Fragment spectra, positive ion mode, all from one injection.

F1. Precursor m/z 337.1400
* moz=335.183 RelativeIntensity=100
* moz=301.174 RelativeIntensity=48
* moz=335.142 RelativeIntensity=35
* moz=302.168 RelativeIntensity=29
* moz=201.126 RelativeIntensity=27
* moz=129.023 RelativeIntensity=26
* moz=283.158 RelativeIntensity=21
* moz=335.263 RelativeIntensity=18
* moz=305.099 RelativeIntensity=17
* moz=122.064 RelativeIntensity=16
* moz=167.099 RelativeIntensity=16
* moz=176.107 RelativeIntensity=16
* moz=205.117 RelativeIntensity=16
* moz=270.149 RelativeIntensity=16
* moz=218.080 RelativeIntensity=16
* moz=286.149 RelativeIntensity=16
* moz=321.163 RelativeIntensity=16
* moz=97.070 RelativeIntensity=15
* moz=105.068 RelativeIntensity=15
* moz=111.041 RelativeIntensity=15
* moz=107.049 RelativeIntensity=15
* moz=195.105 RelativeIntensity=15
Best ion formula, uncertain: C19H22NaO4+. This ion alone may not settle the call. Observed at 3.2 min.

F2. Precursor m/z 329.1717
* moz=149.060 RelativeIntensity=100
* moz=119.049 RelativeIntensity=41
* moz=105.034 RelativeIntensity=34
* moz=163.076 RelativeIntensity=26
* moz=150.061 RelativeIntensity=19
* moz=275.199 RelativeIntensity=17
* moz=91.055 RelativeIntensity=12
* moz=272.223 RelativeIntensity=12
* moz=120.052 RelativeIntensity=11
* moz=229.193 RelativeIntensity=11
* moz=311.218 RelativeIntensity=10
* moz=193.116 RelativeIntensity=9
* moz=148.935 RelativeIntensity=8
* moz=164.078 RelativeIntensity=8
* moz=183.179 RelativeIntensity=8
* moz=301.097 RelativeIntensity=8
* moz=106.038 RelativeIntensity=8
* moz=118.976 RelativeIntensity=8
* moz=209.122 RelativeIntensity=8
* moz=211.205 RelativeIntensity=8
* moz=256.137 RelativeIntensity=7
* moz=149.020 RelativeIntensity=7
Best ion formula, uncertain: C20H25O4+. (p = 0.58). Observed at 5.7 min.
Possible structures for C20H24O4 [M+H]+ (probability): COc1ccc(OCc2cc(C=O)ccc2OC)c(C(C)(C)C)c1: 29%; not listed: 71%
Assigned peaks: m/z 229.193 C17H25+ (loss of C3O4); m/z 163.076 C10H11O2+; m/z 149.060 C9H9O2+; m/z 119.049 C8H7O+; m/z 105.034 C7H5O+; m/z 91.055 C7H7+

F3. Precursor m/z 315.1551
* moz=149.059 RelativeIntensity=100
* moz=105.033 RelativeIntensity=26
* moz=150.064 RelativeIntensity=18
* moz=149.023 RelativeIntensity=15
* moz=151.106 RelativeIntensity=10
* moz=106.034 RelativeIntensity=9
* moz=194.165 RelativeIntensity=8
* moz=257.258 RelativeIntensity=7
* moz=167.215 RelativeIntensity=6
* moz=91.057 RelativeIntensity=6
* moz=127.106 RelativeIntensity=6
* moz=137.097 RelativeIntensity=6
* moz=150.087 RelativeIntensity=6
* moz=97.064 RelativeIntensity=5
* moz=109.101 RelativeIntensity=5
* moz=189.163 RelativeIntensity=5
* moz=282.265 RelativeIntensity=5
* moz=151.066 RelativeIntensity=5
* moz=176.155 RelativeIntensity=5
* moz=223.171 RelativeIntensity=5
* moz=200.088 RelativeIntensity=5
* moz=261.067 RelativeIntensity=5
Best ion formula, uncertain: C17H24NaO4+. (p = 0.54). Observed at 6.2 min.
Possible structures for C17H24O4 [M+Na]+ (probability): 2-octanoyloxyethyl benzoate, CCCCCCCC(=O)OCCOC(=O)c1ccccc1: 18%; 2-(2-ethylhexanoyloxy)ethyl benzoate, CCCCC(CC)C(=O)OCCOC(=O)c1ccccc1: 5%; not listed: 77%
Assigned peaks: m/z 189.163 C14H21+; m/z 149.059 C9H9O2+; m/z 149.023 C8H5O3+; m/z 137.097 C9H13O+; m/z 109.101 C8H13+; m/z 105.033 C7H5O+

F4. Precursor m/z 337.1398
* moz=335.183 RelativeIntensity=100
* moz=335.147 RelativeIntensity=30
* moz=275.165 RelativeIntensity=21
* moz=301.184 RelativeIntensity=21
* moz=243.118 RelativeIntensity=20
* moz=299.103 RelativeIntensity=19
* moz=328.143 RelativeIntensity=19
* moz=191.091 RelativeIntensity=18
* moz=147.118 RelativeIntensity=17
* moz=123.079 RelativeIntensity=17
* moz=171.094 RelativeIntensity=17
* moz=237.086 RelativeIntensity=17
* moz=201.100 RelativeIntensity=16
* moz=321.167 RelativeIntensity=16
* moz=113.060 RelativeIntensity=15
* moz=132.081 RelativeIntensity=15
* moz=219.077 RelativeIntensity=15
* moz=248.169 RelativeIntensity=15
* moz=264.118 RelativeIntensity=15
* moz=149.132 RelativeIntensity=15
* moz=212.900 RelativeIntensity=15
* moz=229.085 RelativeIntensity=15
Best ion formula, uncertain: C19H22NaO4+. This ion alone may not settle the call. Observed at 3.5 min.

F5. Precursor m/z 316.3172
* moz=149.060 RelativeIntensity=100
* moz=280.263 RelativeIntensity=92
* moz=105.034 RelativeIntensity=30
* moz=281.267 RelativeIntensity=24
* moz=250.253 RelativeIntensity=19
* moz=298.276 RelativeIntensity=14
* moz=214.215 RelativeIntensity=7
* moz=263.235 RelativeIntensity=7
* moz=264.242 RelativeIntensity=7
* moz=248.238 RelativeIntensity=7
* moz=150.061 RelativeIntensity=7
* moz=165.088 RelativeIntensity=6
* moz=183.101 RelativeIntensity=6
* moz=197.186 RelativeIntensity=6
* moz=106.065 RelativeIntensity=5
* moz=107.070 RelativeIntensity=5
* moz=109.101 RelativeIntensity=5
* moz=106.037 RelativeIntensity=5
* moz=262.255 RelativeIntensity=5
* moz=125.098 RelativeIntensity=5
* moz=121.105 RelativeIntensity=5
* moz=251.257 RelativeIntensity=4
Best ion formula, uncertain: C19H42NO2+. This scan alone may not settle the call. Observed at 4.7 min.

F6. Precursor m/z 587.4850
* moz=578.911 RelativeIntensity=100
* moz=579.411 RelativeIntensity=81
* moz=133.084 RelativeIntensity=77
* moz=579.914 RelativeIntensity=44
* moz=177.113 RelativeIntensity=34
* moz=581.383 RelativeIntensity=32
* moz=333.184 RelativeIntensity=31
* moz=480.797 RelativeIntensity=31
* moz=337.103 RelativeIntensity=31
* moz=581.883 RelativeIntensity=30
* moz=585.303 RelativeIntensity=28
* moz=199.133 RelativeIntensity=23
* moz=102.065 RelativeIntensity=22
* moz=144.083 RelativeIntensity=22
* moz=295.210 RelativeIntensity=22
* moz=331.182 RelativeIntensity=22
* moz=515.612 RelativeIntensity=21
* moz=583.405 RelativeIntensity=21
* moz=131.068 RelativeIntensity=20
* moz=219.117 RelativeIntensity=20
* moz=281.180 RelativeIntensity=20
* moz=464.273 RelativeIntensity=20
Best ion formula, uncertain: C34H67O7+. This scan alone may not settle the call. Observed at 7.1 min.

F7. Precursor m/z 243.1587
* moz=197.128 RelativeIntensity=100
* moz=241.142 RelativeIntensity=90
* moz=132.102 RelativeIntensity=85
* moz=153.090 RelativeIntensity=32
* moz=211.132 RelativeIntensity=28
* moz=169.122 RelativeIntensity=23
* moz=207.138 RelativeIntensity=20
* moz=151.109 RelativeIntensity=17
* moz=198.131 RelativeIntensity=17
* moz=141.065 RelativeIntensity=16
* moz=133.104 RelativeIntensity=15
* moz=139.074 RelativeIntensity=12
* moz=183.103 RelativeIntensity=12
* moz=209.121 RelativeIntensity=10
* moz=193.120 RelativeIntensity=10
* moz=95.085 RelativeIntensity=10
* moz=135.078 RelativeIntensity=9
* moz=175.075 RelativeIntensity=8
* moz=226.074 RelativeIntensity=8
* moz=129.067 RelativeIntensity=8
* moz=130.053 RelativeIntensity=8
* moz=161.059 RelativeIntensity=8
Best ion formula, uncertain: C13H23O4+. This ion alone may not settle the call. Observed at 2.4 min.

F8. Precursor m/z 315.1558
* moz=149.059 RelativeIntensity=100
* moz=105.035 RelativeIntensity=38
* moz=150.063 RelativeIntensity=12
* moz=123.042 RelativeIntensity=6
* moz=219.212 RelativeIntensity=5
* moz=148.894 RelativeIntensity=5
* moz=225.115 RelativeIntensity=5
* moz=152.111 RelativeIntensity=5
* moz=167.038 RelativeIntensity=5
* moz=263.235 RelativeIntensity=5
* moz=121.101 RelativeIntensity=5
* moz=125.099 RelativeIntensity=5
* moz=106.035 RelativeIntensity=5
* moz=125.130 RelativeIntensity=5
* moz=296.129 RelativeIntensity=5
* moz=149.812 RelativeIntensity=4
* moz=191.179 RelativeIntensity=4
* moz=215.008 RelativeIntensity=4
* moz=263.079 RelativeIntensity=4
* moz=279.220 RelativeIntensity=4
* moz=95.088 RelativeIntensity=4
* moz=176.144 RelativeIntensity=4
Best ion formula, uncertain: C17H24NaO4+. (p = 0.54). Observed at 6.3 min.
Possible structures for C17H24O4 [M+Na]+ (probability): 2-octanoyloxyethyl benzoate, CCCCCCCC(=O)OCCOC(=O)c1ccccc1: 19%; 2-(2-ethylhexanoyloxy)ethyl benzoate, CCCCC(CC)C(=O)OCCOC(=O)c1ccccc1: 5%; not listed: 76%
Assigned peaks: m/z 191.179 C14H23+; m/z 149.059 C9H9O2+; m/z 125.130 C9H17+; m/z 121.101 C9H13+; m/z 105.035 C7H5O+

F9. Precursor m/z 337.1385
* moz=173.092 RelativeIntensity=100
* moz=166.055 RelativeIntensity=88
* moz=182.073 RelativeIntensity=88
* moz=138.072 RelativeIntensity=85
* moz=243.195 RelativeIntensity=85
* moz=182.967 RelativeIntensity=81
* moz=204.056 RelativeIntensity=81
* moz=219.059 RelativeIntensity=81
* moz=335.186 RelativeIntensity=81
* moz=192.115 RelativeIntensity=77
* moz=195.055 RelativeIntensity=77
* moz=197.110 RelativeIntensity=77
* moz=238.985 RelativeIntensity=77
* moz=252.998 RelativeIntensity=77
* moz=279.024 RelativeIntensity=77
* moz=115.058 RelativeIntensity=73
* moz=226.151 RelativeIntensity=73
Best ion formula, uncertain: C19H22NaO4+. This ion alone may not settle the call. Observed at 0.8 min.

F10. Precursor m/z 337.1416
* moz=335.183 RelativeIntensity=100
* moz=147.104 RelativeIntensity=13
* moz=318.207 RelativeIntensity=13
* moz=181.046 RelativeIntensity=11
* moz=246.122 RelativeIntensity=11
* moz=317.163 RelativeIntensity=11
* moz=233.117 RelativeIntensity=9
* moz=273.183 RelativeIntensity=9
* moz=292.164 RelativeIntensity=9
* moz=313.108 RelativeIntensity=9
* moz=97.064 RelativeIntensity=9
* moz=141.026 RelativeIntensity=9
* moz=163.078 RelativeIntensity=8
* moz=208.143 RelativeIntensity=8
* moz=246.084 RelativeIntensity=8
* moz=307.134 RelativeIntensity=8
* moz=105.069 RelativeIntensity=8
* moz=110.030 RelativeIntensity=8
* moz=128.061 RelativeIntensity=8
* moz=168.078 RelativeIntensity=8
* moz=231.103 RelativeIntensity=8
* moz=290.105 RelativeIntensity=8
Best ion formula, uncertain: C19H22NaO4+. This ion alone may not settle the call. Observed at 3.4 min.

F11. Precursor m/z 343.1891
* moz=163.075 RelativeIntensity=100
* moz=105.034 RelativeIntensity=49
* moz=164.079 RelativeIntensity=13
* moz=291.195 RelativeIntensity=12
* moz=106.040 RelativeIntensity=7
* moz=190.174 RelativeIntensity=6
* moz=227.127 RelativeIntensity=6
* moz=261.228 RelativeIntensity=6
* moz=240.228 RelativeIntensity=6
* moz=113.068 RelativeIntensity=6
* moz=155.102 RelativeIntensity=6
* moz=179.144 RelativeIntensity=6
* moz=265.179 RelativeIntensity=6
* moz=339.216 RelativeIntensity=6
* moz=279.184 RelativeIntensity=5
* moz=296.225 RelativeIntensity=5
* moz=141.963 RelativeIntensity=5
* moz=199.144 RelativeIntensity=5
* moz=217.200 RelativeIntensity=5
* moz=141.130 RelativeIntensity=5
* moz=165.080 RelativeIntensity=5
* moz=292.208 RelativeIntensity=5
Best ion formula, uncertain: C21H27O4+. This scan alone may not settle the call. (p = 0.65). Observed at 5.5 min.
Assigned peaks: m/z 227.127 C12H19O4+; m/z 179.144 C12H19O+; m/z 163.075 C10H11O2+; m/z 105.034 C7H5O+

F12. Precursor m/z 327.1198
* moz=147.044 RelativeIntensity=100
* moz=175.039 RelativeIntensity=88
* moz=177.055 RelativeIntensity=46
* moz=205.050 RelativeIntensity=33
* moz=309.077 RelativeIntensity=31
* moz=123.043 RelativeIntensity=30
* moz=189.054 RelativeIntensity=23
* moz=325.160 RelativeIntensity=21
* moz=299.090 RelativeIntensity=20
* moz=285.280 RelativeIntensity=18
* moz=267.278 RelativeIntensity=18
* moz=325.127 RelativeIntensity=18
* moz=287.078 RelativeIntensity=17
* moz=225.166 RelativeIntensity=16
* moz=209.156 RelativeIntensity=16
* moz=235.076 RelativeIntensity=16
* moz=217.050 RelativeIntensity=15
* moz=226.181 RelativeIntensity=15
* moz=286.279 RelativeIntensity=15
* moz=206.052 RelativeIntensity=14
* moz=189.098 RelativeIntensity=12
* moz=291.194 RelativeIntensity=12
Best ion formula, uncertain: C19H19O5+. This scan alone may not settle the call. (p = 0.80). Observed at 2.6 min.
Assigned peaks: m/z 299.090 C17H15O5+ (loss of C2H4); m/z 235.076 C16H11O2+ (loss of C3H8O3); m/z 217.050 C12H9O4+; m/z 205.050 C11H9O4+; m/z 189.054 C11H9O3+; m/z 177.055 C10H9O3+; m/z 175.039 C10H7O3+; m/z 147.044 C9H7O2+; m/z 123.043 C7H7O2+

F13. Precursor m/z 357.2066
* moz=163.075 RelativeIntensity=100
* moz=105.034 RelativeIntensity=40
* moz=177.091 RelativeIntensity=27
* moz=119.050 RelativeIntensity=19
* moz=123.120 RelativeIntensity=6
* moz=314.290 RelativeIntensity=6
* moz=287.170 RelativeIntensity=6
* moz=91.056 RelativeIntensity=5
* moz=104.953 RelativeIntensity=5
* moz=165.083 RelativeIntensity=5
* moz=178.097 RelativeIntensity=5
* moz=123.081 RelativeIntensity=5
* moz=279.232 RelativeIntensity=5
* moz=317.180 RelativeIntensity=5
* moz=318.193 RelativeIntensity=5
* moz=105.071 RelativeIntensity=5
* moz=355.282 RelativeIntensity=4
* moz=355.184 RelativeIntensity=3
Ion C22H29O4+, likely [M+H]+ of C22H28O4; structure open. (p = 0.74). Observed at 6.4 min.
Assigned peaks: m/z 177.091 C11H13O2+; m/z 163.075 C10H11O2+; m/z 123.081 C8H11O+; m/z 119.050 C8H7O+; m/z 105.034 C7H5O+

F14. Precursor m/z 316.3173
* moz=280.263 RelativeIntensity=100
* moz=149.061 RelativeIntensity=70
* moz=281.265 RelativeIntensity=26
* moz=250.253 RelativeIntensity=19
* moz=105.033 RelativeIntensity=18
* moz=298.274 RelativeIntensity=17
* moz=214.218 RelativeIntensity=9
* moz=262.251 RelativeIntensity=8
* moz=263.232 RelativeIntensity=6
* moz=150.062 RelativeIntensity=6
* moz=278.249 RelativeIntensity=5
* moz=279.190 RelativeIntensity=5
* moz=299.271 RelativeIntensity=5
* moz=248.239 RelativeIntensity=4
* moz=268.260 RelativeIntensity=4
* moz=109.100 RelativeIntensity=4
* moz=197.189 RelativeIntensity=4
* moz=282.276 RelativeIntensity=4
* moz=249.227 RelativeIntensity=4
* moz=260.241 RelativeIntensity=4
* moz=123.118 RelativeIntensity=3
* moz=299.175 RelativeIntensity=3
Best ion formula, uncertain: C19H42NO2+. This scan alone may not settle the call. Some main peaks are unassigned, so the spectrum may be mixed. Observed at 4.7 min.

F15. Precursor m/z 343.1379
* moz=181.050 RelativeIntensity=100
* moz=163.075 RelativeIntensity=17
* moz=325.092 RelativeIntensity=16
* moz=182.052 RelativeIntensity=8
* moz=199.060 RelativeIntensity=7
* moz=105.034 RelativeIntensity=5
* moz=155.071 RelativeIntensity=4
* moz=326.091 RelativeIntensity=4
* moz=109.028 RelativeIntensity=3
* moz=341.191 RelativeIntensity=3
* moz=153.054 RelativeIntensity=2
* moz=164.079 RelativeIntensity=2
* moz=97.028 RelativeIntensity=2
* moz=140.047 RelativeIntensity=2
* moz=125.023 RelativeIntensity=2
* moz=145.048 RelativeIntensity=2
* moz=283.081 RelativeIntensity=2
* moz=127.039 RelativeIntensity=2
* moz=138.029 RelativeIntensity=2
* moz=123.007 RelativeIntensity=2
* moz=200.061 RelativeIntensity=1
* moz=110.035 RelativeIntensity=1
Best ion formula, uncertain: C17H19N4O4+. This scan alone may not settle the call. (p = 0.71). Observed at 2.8 min.
Assigned peaks: m/z 199.060 C10H7N4O+; m/z 163.075 C10H11O2+; m/z 155.071 C8H11O3+; m/z 105.034 C7H5O+

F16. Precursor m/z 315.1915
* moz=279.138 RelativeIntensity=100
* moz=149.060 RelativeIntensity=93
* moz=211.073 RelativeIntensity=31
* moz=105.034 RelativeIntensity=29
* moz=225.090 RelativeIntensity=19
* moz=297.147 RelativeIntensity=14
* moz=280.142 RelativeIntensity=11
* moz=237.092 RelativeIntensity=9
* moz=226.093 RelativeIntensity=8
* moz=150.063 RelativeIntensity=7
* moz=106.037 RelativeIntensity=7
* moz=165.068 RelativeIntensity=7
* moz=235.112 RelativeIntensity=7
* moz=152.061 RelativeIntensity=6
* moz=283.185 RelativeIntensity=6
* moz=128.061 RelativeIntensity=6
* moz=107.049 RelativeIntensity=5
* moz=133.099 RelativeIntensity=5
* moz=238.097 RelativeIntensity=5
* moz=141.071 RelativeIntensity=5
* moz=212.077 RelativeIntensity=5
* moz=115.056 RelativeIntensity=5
Likely calcium adduct ion: CaC12H32N2O3Na+. (p = 0.53). Observed at 3.4 min.

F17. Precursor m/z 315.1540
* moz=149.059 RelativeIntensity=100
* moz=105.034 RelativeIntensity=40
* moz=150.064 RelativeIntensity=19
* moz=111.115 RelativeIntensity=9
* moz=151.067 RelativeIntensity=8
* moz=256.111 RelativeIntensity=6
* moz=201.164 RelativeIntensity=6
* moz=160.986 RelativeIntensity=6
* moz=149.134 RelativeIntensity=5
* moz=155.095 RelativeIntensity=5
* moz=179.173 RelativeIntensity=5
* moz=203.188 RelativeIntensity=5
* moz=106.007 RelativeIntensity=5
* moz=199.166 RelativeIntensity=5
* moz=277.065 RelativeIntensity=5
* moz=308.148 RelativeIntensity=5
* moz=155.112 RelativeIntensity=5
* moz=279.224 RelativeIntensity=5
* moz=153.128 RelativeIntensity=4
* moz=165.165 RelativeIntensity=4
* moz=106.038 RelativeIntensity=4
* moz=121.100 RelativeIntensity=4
Best ion formula, uncertain: C17H24NaO4+. (p = 0.54). Observed at 6.2 min.
Possible structures for C17H24O4 [M+Na]+ (probability): 2-octanoyloxyethyl benzoate, CCCCCCCC(=O)OCCOC(=O)c1ccccc1: 19%; 2-(2-ethylhexanoyloxy)ethyl benzoate, CCCCC(CC)C(=O)OCCOC(=O)c1ccccc1: 5%; not listed: 76%
Assigned peaks: m/z 201.164 C15H21+; m/z 165.165 C12H21+; m/z 153.128 C10H17O+; m/z 149.059 C9H9O2+; m/z 111.115 C8H15+; m/z 105.034 C7H5O+

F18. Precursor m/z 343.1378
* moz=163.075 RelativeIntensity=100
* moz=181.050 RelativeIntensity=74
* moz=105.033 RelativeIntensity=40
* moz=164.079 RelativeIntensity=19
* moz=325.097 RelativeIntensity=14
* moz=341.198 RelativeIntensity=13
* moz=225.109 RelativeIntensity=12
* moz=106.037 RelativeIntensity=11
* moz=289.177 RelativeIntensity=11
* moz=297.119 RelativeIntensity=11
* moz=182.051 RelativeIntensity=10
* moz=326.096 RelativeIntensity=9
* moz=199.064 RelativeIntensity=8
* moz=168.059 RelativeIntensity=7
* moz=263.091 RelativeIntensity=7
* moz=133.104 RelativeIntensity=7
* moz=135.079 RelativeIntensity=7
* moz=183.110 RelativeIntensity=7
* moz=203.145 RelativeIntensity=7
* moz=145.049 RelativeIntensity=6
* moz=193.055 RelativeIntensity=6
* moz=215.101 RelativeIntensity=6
Best ion formula, uncertain: C17H19N4O4+. This scan alone may not settle the call. (p = 0.72). Observed at 2.8 min.
Assigned peaks: m/z 263.091 C15H11N4O+ (loss of C2H8O3); m/z 215.101 C9H15N2O4+; m/z 163.075 C10H11O2+; m/z 135.079 C9H11O+; m/z 105.033 C7H5O+

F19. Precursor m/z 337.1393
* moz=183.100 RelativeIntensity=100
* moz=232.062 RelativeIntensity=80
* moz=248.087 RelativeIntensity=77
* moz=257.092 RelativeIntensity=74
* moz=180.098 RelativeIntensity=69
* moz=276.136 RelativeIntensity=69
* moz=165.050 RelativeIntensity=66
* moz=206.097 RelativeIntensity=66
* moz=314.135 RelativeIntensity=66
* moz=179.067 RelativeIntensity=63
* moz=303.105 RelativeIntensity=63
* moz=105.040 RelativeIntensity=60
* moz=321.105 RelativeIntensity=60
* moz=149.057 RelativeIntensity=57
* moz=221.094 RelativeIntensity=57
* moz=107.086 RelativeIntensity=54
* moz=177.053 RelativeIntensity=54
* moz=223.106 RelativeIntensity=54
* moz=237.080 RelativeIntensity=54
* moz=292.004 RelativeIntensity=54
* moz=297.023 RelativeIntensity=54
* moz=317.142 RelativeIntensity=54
Best ion formula, uncertain: C19H22NaO4+. This ion alone may not settle the call. Observed at 1.3 min.

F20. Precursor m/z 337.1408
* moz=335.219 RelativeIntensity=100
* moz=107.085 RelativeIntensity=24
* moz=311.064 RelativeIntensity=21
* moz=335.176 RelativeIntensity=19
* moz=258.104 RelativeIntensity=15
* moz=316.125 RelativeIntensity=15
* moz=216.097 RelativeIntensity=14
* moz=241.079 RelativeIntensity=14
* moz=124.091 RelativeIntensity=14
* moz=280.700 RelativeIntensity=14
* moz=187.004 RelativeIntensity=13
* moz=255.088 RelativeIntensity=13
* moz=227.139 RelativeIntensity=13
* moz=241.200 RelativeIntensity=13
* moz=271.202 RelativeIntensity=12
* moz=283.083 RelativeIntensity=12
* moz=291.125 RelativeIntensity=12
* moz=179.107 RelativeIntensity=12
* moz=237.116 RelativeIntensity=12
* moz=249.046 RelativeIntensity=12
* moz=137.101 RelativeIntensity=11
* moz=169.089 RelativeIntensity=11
Best ion formula, uncertain: C19H22NaO4+. This ion alone may not settle the call. Observed at 4.2 min.

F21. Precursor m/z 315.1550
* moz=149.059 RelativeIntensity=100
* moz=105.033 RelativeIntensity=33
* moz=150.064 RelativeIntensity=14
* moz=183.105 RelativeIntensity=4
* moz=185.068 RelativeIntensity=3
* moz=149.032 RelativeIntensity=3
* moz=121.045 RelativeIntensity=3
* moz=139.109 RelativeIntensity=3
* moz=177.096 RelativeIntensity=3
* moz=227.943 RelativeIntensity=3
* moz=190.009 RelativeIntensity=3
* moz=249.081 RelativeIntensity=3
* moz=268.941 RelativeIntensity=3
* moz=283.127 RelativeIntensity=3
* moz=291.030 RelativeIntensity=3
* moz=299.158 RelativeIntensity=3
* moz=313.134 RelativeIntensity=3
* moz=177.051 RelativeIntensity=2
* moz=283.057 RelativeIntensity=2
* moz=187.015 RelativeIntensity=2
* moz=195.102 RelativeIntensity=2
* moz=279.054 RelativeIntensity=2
Best ion formula, uncertain: C17H24NaO4+. (p = 0.54). Observed at 0.8 min.
Possible structures for C17H24O4 [M+Na]+ (probability): 2-octanoyloxyethyl benzoate, CCCCCCCC(=O)OCCOC(=O)c1ccccc1: 19%; 2-(2-ethylhexanoyloxy)ethyl benzoate, CCCCC(CC)C(=O)OCCOC(=O)c1ccccc1: 5%; not listed: 76%
Assigned peaks: m/z 149.059 C9H9O2+; m/z 105.033 C7H5O+

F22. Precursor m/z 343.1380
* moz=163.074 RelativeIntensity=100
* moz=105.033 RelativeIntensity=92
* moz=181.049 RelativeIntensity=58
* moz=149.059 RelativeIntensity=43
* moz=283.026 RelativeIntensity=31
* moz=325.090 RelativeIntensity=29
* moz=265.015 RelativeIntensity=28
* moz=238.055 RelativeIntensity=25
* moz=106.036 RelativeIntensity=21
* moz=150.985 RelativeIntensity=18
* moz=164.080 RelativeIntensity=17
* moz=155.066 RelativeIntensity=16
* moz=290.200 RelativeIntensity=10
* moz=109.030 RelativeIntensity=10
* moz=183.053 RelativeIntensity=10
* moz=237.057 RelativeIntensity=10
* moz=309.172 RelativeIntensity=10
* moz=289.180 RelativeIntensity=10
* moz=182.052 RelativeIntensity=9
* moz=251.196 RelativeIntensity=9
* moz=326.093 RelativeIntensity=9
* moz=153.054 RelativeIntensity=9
Best ion formula, uncertain: C16H23O8+. (p = 0.58). Observed at 3.2 min.
Assigned peaks: m/z 237.057 C8H13O8+; m/z 181.049 C9H9O4+; m/z 163.074 C10H11O2+; m/z 153.054 C8H9O3+; m/z 150.985 C3H3O7+; m/z 149.059 C9H9O2+; m/z 105.033 C7H5O+

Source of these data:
Sample origin: Homo sapiens
Instrument: maXis
Material: skin swab
Project: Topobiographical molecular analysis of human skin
